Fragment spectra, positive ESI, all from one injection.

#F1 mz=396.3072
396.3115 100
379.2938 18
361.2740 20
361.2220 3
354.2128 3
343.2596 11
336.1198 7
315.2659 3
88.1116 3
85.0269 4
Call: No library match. No formula scored well. By mass alone: 88.1116 C5H14N+. Retention 0.9 min.

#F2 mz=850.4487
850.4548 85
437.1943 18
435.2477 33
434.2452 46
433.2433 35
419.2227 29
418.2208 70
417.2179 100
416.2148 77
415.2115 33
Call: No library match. No formula scored well. Retention 0.6 min.

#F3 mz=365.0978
365.0975 100 precursor
305.1003 2
299.1609 2
283.1508 2
283.1281 3
252.0695 2
239.0267 1
229.0471 16 C11H10NaO4+
197.0178 2
150.0905 1
Call: Ion formula probably C19H18NaO6+. A better scan would help confirm this. (p = 0.76). Retention 0.4 min.

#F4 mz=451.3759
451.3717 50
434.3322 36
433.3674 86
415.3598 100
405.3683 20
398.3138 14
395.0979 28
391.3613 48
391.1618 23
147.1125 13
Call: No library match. No formula scored well. Precursor loses H2O to 433.3674. By mass alone: 147.1125 C6H15N2O2+. Retention 1.1 min.

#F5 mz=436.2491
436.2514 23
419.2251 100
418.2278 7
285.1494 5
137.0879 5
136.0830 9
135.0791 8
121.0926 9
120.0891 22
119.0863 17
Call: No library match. No formula scored well. Precursor loses NH3 to 419.2251. By mass alone: 119.0863 C9H11+. Retention 0.7 min.

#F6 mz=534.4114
517.3934 32
517.3745 21
517.1968 22
499.3754 100 C32H51O4+ (loss of H2O + NH3)
481.3650 28 C32H49O3+ (loss of 2 H2O + NH3)
475.2466 15
463.3577 32 C32H47O2+ (loss of H9NO3)
417.2935 12
403.2923 13
268.1746 15
Call: Ion formula probably C32H56NO5+. A better scan would help confirm this. (p = 0.70). Retention 1.1 min.

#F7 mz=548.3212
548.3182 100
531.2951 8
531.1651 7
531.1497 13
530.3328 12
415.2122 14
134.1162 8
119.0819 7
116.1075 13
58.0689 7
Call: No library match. No formula scored well. Precursor loses NH3 to 531.2951. By mass alone: 116.1075 C6H14NO+. Retention 0.6 min.

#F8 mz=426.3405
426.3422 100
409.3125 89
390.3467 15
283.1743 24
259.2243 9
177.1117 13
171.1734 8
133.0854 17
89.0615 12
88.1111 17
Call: Likely formula C21H44O7 ([M+NH4]+, ion C21H48NO7+). Retention 0.9 min.

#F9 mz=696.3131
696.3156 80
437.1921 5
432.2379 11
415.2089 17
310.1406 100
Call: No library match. Ranked ion formulas (unconfirmed): C39H47NNaO9+ (88% of fragment height). Retention 0.5 min.

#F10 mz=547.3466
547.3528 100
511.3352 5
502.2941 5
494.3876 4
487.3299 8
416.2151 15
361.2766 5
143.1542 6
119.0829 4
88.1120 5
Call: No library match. No formula scored well. By mass alone: 143.1542 C8H19N2+, 88.1120 C5H14N+. Retention 0.9 min.

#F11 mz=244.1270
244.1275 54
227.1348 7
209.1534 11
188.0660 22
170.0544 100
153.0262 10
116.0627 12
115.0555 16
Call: Ion formula probably C13H21ClNO+. The selected precursor is its M+2 isotope peak. Retention 0.5 min.

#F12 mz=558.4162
558.4188 100 precursor
541.3925 20 C27H57O10+ (loss of NH3)
498.2112 4
437.1917 6
415.2556 12 C18H39O10+
215.1994 3 C13H27O2+
133.0848 5
102.1277 7
89.0603 4 C4H9O2+
88.1140 4
Call: Ion formula probably C27H60NO10+. (p = 0.66). Retention 0.9 min.

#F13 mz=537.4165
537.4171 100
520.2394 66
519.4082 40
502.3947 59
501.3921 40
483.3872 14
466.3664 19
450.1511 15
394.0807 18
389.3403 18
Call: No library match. No formula scored well. Precursor loses H2O to 519.4082, 3 H2O to 483.3872. Retention 1.2 min.

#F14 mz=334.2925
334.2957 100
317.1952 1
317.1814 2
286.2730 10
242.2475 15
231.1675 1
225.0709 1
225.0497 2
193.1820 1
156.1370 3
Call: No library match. Ranked ion formulas (unconfirmed): C18H40NO4+ (29% of fragment height). Retention 0.8 min.

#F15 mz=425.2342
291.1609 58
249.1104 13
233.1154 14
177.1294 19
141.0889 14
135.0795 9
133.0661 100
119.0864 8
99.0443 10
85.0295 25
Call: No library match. No formula scored well. By mass alone: 119.0864 C9H11+, 85.0295 C4H5O2+. Retention 1.2 min.

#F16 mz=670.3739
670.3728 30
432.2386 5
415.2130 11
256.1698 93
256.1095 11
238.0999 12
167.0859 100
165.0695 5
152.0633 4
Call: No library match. Ranked ion formulas (unconfirmed): C34H57NO10P+ (96% of fragment height). Retention 0.5 min.

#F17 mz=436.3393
436.3413 65 precursor
419.3162 100 C26H43O4+ (loss of NH3)
419.2397 21
401.3072 43 C26H41O3+ (loss of H2O + NH3)
383.2892 44
373.3080 25 C25H41O2+ (loss of CH5NO2)
365.2785 34
359.2930 42 C24H39O2+ (loss of C2H7NO2)
206.1210 18
149.0223 19 C8H5O3+
Call: Ion formula probably C26H46NO4+. (p = 0.54). Retention 1.2 min.

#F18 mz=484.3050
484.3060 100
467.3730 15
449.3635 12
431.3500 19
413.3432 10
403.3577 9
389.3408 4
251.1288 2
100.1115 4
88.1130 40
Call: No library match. No formula scored well. By mass alone: 100.1115 C6H14N+, 88.1130 C5H14N+. Retention 0.9 min.

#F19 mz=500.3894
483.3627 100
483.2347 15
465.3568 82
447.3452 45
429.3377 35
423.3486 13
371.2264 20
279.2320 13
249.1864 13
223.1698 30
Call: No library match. No formula scored well. Precursor loses NH3 to 483.3627. Retention 0.8 min.

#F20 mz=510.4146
493.3866 86 C30H53O5+ (loss of NH3)
475.3778 100 C30H51O4+ (loss of H2O + NH3)
465.3352 10
457.3663 53 C30H49O3+ (loss of 2 H2O + NH3)
439.3582 35 C30H47O2+ (loss of H9NO3)
429.3668 18
415.3533 15
359.3015 8
340.2512 8
327.2281 8
Call: Ion formula probably C30H56NO5+. A better scan would help confirm this. (p = 0.85). Retention 1.1 min.

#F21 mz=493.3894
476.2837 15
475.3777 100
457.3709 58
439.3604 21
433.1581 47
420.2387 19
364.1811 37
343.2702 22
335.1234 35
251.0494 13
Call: Ion formula probably C30H53O5+. Retention 1.1 min.

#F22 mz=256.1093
256.1111 27 precursor
239.1283 25
238.0990 100 C13H17ClNO+ (loss of H2O)
167.0855 73
165.0695 18
163.0755 52 C10H11O2+ (loss of C3H8ClN)
152.0620 13
139.0308 13 C8H8Cl+
131.0726 12 C9H9N+•
105.0339 17 C7H5O+
Call: Tentatively Radafaxine, CC1NC(C)(C)COC1(O)c1cccc(Cl)c1 (C13H18ClNO2, [M+H]+). Class: Oxazinanes. (p = 0.60). Retention 0.5 min.
Chance of each structure for C13H18ClNO2 [M+H]+: Radafaxine, CC1NC(C)(C)COC1(O)c1cccc(Cl)c1, p=0.60 | hydroxybupropion, CC(NC(C)(C)CO)C(=O)c1cccc(Cl)c1, p=0.28 | 2-(4-chlorophenyl)-3,5,5-trimethylmorpholin-2-ol, CC1NC(C)(C)COC1(O)c1ccc(Cl)cc1, p=0.04 | none of these, p=0.08

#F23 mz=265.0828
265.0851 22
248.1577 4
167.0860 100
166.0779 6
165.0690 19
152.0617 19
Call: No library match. Ranked ion formulas (unconfirmed): C15H14NaO3+ (73% of fragment height). Retention 0.4 min.

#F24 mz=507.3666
507.3661 100 precursor
490.3612 2
489.3597 3 C30H49O5+ (loss of H2O)
472.3532 5 C30H48O4+•
451.1645 4
447.3008 3
395.0907 2
339.2514 13 C20H35O4+
227.1270 4 C12H19O4+
119.0841 3
Call: Ion formula probably C30H51O6+. (p = 0.54). Retention 1.0 min.

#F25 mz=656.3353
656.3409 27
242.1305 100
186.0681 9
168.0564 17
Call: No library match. Ranked ion formulas (unconfirmed): C43H46NO5+ (94% of fragment height). Retention 0.5 min.

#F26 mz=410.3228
393.3013 46 C24H41O4+ (loss of NH3)
375.2908 100 C24H39O3+ (loss of H2O + NH3)
357.2798 77 C24H37O2+ (loss of 2 H2O + NH3)
347.2932 64 C23H39O2+ (loss of CH5NO2)
333.2838 29
329.2899 34
291.2325 19 C19H31O2+
287.2675 11
277.2188 15
259.2084 11
Call: Ion formula probably C24H44NO4+. (p = 0.54). Retention 1.2 min.

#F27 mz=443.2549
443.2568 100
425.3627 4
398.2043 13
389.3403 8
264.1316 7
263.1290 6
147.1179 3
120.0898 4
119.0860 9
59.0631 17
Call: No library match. No formula scored well. By mass alone: 147.1179 C11H15+, 119.0860 C9H11+. Retention 0.9 min.

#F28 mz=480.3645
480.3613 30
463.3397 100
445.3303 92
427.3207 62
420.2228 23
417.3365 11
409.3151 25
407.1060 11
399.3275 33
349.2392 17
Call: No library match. Ranked ion formulas (unconfirmed): C28H50NO5+ (58% of fragment height). Precursor loses NH3 to 463.3397, H2O + NH3 to 445.3303. Retention 0.8 min.

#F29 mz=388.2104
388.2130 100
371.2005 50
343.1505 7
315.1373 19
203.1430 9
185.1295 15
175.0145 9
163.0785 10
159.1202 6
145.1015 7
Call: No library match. No formula scored well. By mass alone: 145.1015 C11H13+. Retention 0.9 min.

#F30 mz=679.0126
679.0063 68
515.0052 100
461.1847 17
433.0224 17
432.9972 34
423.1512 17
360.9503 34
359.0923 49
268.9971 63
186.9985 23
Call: Reads as salt cluster ion (C16H24O16Na9+). A better scan would help confirm this. (p = 0.85). Retention 0.4 min.

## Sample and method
Organism: Homo sapiens
Treatment: peak exercise
Material: plasma
Clinical group: scleroderma, low risk of PAH
Method: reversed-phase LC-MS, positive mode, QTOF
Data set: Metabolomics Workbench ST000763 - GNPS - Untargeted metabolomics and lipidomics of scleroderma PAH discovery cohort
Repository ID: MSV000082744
